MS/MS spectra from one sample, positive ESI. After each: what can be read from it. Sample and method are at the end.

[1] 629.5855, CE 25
{81.0703, 81} C6H9+
{83.0859, 87} C6H11+
{85.1015, 29} C6H13+
{95.0858, 100} C7H11+
{97.1014, 78} C7H13+
{109.1012, 61} C8H13+
{111.1168, 40} C8H15+
{121.1011, 42} C9H13+
{123.1168, 30} C9H15+
{135.1166, 35} C10H15+
-> Ion formula probably C42H77O3+. The spectrum may be mixed. It comes off at 1087 s.

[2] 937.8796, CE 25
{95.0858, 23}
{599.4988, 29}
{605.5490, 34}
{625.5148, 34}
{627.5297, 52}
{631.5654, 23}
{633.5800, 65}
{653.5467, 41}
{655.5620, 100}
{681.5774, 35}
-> Fragments with one fitting formula: 95.0858 C7H11+. The spectrum may be mixed. It comes off at 1087 s.

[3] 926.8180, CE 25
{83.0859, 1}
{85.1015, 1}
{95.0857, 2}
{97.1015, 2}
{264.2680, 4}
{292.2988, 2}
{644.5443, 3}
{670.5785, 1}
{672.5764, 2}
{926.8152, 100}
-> Fragments with one fitting formula: 97.1015 C7H13+, 95.0857 C7H11+, 85.1015 C6H13+, 83.0859 C6H11+. It comes off at 1094 s.

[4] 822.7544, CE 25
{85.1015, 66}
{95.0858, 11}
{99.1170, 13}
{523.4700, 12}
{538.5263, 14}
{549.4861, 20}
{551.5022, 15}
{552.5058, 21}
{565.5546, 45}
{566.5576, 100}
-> Fragments with one fitting formula: 99.1170 C7H15+, 95.0858 C7H11+, 85.1015 C6H13+. The spectrum may be mixed. It comes off at 1094 s.

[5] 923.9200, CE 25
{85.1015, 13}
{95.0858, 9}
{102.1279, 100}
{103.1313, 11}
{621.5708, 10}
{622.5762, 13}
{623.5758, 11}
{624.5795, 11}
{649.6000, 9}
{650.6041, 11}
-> Fragments with one fitting formula: 102.1279 C6H16N+, 95.0858 C7H11+, 85.1015 C6H13+. The spectrum may be mixed. It comes off at 1095 s.

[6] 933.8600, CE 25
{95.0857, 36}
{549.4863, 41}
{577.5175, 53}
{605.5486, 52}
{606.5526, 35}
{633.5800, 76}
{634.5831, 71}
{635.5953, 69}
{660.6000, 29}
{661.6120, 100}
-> Fragments with one fitting formula: 95.0857 C7H11+. It comes off at 1100 s.

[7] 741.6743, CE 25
{81.0703, 16} C6H9+
{83.0859, 10} C6H11+
{95.0858, 19} C7H11+
{97.1015, 10} C7H13+
{109.1013, 12} C8H13+
{111.1169, 5} C8H15+
{121.1011, 6} C9H13+
{123.1168, 7} C9H15+
{135.1166, 6} C10H15+
{741.6735, 100} C49H89O4+ (precursor)
-> Ion formula probably C49H89O4+. It comes off at 1111 s.

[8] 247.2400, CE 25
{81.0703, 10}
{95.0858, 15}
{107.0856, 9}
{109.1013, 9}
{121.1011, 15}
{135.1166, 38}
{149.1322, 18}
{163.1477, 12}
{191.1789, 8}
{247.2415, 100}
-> Neutral losses: C4H8 to 191.1789. Fragments with one fitting formula: 163.1477 C12H19+, 149.1322 C11H17+, 135.1166 C10H15+, 121.1011 C9H13+. It comes off at 1119 s.

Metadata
Sample origin: Homo sapiens
MS platform: ABI Sciex 6600 TripleTOF
Strain: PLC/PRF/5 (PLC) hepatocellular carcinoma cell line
Genotype: circLARP2 knockout
Material: Cultured cells
Sample: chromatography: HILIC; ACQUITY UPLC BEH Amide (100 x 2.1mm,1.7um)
Data set: A Mammalian Conserved Circular RNA CircLARP2 Regulates Hepatocellular Carcinoma Metastasis and Lipid Metabolism (Part 1)
